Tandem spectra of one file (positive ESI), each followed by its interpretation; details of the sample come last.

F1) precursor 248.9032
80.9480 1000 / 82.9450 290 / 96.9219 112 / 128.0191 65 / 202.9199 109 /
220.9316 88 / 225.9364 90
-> Reads as inorganic or metal-containing ion. Estimated probability 0.65. Retention 0.3 min.

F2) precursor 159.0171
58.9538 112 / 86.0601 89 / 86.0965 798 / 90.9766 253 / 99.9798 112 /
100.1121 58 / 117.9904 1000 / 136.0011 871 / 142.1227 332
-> Formula: undetermined. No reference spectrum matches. Retention 0.3 min.

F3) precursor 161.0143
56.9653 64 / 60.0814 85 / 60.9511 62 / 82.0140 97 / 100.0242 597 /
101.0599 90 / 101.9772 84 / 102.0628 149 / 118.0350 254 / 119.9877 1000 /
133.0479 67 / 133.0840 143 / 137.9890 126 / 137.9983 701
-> Formula: undetermined. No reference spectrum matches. Retention 0.4 min.

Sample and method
Source given for the study: environmental samples
Instrument: Q Exactive
Study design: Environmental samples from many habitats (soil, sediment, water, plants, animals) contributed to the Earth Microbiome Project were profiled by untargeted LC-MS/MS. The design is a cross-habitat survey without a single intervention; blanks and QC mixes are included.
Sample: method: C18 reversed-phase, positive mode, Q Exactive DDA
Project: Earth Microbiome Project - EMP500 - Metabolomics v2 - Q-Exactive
